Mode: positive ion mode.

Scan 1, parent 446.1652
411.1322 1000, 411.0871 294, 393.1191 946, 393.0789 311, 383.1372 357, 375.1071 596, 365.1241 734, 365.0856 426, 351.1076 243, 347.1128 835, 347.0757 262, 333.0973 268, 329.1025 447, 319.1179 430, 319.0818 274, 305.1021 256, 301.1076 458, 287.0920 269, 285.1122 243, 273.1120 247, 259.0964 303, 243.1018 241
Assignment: C19H28NO11+; most likely C19H24O11 as [M+NH4]+. No structure assigned. Elutes at 2.7 min.
Peaks: 243.1018: C15H15O3+; 273.1120: C16H17O4+; 285.1122: C17H17O4+; 287.0920: C16H15O5+; 301.1076: C17H17O5+; 305.1021: C16H17O6+; 319.0818: C16H15O7+; 319.1179: C17H19O6+; 329.1025: C18H17O6+; 333.0973: C17H17O7+; 347.1128: C18H19O7+ (loss of CH9NO4); 351.1076: C17H19O8+ (loss of C2H9NO3); 365.1241: C18H21O8+ (loss of CH7NO3); 393.1191: C19H21O9+ (loss of 2 H2O + NH3)

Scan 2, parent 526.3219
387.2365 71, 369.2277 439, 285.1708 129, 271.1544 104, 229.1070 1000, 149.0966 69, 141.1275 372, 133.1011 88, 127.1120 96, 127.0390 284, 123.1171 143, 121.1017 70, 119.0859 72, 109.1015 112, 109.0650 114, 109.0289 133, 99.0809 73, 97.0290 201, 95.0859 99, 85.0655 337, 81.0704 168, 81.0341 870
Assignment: Best ion formula, uncertain: C24H48NO11+. Elutes at 9.6 min.
Structure candidates for C24H44O11 [M+NH4]+, most likely first: OCC1OC(OC2C(CO)OC(OCCCCCCC3CCCCC3)C(O)C2O)C(O)C(O)C1O 7%; Ustilagic acid C, CC(=O)OCC1OC(OCC(O)CCCCCCCCCCCCC(O)C(=O)O)C(O)C(O)C1O 6%; something else 87%
Peaks: 81.0341: C5H5O+; 81.0704: C6H9+; 85.0655: C5H9O+; 95.0859: C7H11+; 97.0290: C5H5O2+; 99.0809: C6H11O+; 109.0289: C6H5O2+; 109.0650: C7H9O+; 109.1015: C8H13+; 119.0859: C9H11+; 121.1017: C9H13+; 123.1171: C9H15+; 127.0390: C6H7O3+; 127.1120: C8H15O+; 133.1011: C10H13+; 141.1275: C9H17O+; 149.0966: C10H13O+; 229.1070: C11H17O5+; 271.1544: C14H23O5+; 285.1708: C15H25O5+

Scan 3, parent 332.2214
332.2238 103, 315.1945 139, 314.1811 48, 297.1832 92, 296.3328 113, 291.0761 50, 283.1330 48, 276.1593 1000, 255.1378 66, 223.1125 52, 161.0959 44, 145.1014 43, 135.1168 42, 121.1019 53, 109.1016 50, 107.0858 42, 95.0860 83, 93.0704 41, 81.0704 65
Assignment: Best ion formula, uncertain: C20H30NO3+. Elutes at 10.1 min.
Peaks: 81.0704: C6H9+; 93.0704: C7H9+; 95.0860: C7H11+; 107.0858: C8H11+; 109.1016: C8H13+; 121.1019: C9H13+; 135.1168: C10H15+; 145.1014: C11H13+; 161.0959: C11H13O+; 255.1378: C17H19O2+ (loss of C3H11NO); 276.1593: C16H22NO3+ (loss of C4H8); 332.2238: C20H30NO3+ precursor

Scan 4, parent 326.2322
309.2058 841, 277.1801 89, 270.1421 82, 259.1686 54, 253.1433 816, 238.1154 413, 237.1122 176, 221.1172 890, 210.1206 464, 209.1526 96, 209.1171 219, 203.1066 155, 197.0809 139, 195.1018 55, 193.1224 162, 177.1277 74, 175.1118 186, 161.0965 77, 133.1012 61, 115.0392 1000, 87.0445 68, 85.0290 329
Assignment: Best ion formula, uncertain: C18H32NO4+. Elutes at 10.3 min.

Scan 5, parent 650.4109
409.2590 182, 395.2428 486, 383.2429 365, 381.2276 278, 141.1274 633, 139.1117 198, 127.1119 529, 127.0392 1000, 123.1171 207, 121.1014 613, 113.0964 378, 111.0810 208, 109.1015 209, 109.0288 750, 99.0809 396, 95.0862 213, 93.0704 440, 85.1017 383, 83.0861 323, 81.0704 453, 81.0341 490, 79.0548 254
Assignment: Best ion formula, uncertain: C32H60NO12+. Elutes at 10.7 min.
Peaks: 79.0548: C6H7+; 81.0341: C5H5O+; 81.0704: C6H9+; 83.0861: C6H11+; 85.1017: C6H13+; 93.0704: C7H9+; 95.0862: C7H11+; 99.0809: C6H11O+; 109.0288: C6H5O2+; 109.1015: C8H13+; 111.0810: C7H11O+; 113.0964: C7H13O+; 121.1014: C9H13+; 123.1171: C9H15+; 127.0392: C6H7O3+; 127.1119: C8H15O+; 139.1117: C9H15O+; 141.1274: C9H17O+; 383.2429: C21H35O6+

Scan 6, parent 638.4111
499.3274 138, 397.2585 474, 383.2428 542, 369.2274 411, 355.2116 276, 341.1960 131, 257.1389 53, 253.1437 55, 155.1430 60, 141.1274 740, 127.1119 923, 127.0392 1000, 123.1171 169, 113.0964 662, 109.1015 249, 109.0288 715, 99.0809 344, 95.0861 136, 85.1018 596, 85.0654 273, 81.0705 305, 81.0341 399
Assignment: Best ion formula, uncertain: C31H60NO12+. Elutes at 10.8 min.
Structure candidates for C31H56O12 [M+NH4]+, most likely first: CCCCCCCCC=CCCCCCCC(C)C(=O)OC1C(O)C(CO)OC1(CO)OC1OC(CO)C(O)C(O)C1O 37%; CCCCCCCCC=CCCCCCCC(C)C(=O)OCC1(OC2OC(CO)C(O)C(O)C2O)OC(CO)C(O)C1O 4%; something else 59%
Peaks: 81.0341: C5H5O+; 81.0705: C6H9+; 85.0654: C5H9O+; 85.1018: C6H13+; 95.0861: C7H11+; 99.0809: C6H11O+; 109.0288: C6H5O2+; 109.1015: C8H13+; 113.0964: C7H13O+; 123.1171: C9H15+; 127.0392: C6H7O3+; 127.1119: C8H15O+; 141.1274: C9H17O+; 155.1430: C10H19O+; 253.1437: C14H21O4+; 257.1389: C13H21O5+; 341.1960: C18H29O6+

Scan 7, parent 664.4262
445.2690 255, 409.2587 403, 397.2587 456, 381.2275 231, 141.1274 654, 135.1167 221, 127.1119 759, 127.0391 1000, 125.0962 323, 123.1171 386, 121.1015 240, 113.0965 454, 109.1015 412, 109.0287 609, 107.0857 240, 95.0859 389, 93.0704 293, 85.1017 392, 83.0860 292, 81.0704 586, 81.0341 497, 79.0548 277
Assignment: Best ion formula, uncertain: C33H62NO12+. Elutes at 10.8 min.
Peaks: 79.0548: C6H7+; 81.0341: C5H5O+; 81.0704: C6H9+; 83.0860: C6H11+; 85.1017: C6H13+; 93.0704: C7H9+; 95.0859: C7H11+; 107.0857: C8H11+; 109.0287: C6H5O2+; 109.1015: C8H13+; 113.0965: C7H13O+; 121.1015: C9H13+; 123.1171: C9H15+; 125.0962: C8H13O+; 127.0391: C6H7O3+; 127.1119: C8H15O+; 135.1167: C10H15+; 141.1274: C9H17O+; 397.2587: C22H37O6+; 445.2690: C22H39NO8+•

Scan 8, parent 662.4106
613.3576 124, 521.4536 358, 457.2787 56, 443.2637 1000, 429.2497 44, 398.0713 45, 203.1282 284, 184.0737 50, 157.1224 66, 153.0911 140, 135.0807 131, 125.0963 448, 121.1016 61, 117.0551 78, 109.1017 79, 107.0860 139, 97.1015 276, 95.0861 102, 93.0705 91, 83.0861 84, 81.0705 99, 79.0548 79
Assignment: C33H60NO12+; most likely C33H56O12 as [M+NH4]+. No structure assigned. Elutes at 10.9 min.
Structure candidates for C33H56O12 [M+NH4]+, most likely first: COC(=O)CCCCCCCC(=O)OCC(COC(=O)CCCCCCCC(=O)OC)OC(=O)CCCCCCCC(=O)OC (in silico) 17%; something else 83%
Peaks: 79.0548: C6H7+; 81.0705: C6H9+; 83.0861: C6H11+; 93.0705: C7H9+; 95.0861: C7H11+; 97.1015: C7H13+; 107.0860: C8H11+; 109.1017: C8H13+; 117.0551: C5H9O3+; 121.1016: C9H13+; 125.0963: C8H13O+; 135.0807: C9H11O+; 153.0911: C9H13O2+; 157.1224: C9H17O2+; 203.1282: C10H19O4+; 429.2497: C22H37O8+

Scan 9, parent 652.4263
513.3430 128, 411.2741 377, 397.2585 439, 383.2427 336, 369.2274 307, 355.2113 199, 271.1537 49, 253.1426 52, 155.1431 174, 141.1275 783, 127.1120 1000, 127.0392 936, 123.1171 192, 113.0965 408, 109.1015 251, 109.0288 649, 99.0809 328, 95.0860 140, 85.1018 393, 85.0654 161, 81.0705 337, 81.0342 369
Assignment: Best ion formula, uncertain: C32H62NO12+. Elutes at 10.9 min.
Peaks: 81.0342: C5H5O+; 81.0705: C6H9+; 85.0654: C5H9O+; 85.1018: C6H13+; 95.0860: C7H11+; 99.0809: C6H11O+; 109.0288: C6H5O2+; 109.1015: C8H13+; 113.0965: C7H13O+; 123.1171: C9H15+; 127.0392: C6H7O3+; 127.1120: C8H15O+; 141.1275: C9H17O+; 155.1431: C10H19O+

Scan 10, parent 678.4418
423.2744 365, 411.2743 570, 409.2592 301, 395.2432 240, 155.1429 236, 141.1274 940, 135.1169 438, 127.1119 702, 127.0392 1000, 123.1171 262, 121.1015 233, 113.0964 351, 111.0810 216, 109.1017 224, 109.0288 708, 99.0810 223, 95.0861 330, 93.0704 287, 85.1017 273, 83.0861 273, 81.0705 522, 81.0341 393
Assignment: Best ion formula, uncertain: C34H64NO12+. Elutes at 11.0 min.
Peaks: 81.0341: C5H5O+; 81.0705: C6H9+; 83.0861: C6H11+; 85.1017: C6H13+; 93.0704: C7H9+; 95.0861: C7H11+; 99.0810: C6H11O+; 109.0288: C6H5O2+; 109.1017: C8H13+; 111.0810: C7H11O+; 113.0964: C7H13O+; 121.1015: C9H13+; 123.1171: C9H15+; 127.0392: C6H7O3+; 127.1119: C8H15O+; 135.1169: C10H15+; 141.1274: C9H17O+; 155.1429: C10H19O+; 411.2743: C23H39O6+

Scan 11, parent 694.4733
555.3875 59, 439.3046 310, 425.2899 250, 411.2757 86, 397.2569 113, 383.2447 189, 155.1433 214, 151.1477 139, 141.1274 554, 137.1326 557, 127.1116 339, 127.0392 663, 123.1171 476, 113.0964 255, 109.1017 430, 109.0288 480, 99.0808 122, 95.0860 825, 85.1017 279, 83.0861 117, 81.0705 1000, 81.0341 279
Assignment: Low-mass fragments fit 155.1433 C10H19O+, 141.1274 C9H17O+, 137.1326 C10H17+, 127.0392 C6H7O3+, 123.1171 C9H15+, 113.0964 C7H13O+, 109.1017 C8H13+, 109.0288 C6H5O2+, 99.0808 C6H11O+, 95.0860 C7H11+, 85.1017 C6H13+, 83.0861 C6H11+, 81.0705 C6H9+, 81.0341 C5H5O+. Elutes at 11.3 min.

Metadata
Source given for the study: environmental samples
Mass spectrometer: Q Exactive
Preparation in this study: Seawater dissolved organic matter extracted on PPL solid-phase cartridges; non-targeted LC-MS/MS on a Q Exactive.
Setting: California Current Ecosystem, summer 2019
Extract: PPL solid-phase extraction
Material: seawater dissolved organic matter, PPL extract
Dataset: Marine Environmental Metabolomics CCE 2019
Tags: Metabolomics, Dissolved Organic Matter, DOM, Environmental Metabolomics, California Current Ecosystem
